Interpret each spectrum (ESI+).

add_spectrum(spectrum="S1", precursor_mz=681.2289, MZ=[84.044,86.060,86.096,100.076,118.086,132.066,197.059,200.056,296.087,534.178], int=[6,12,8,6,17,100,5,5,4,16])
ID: Low-mass fragments fit 132.066 C5H10NO3+, 118.086 C5H12NO2+, 100.076 C5H10NO+, 86.096 C5H12N+, 86.060 C4H8NO+, 84.044 C4H6NO+. Candidate ion formulas, none certain: C26H41N4O15S+, score 0.12. RT 4.8 min.

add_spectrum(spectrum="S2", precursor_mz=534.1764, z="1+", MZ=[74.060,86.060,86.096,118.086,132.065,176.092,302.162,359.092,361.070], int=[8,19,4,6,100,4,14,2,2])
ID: Candidate ion formulas, none certain: C29H28NO9+, score 0.81. If C29H28NO9+: main product ions: 176.092 C7H14NO4+, 132.065 C5H10NO3+, 118.086 C5H12NO2+, 86.096 C5H12N+, 86.060 C4H8NO+, 74.060 C3H8NO+. RT 4.8 min.

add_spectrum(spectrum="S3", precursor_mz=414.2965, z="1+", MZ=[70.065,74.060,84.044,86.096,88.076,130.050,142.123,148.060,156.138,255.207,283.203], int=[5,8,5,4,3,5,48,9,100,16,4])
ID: Candidate ion formulas, none certain: C21H40N3O5+, score 0.80. The first would be C21H39N3O5 as [M+H]+. If C21H40N3O5+: peaks explained: 255.207 C14H27N2O2+, 156.138 C9H18NO+, 148.060 C5H10NO4+, 142.123 C8H16NO+, 130.050 C5H8NO3+, 84.044 C4H6NO+, 74.060 C3H8NO+, 70.065 C4H8N+. RT 4.8 min.

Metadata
Sample origin: Amycolatopsis japonicum
Instrument: Orbitrap ID-X
Study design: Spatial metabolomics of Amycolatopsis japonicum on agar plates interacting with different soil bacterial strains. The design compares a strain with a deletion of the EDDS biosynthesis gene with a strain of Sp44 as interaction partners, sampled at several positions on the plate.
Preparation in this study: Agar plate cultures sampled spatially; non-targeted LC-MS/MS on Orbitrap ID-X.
Setting: agar plate
Genotype: EDDS gene deletion mutant
Study: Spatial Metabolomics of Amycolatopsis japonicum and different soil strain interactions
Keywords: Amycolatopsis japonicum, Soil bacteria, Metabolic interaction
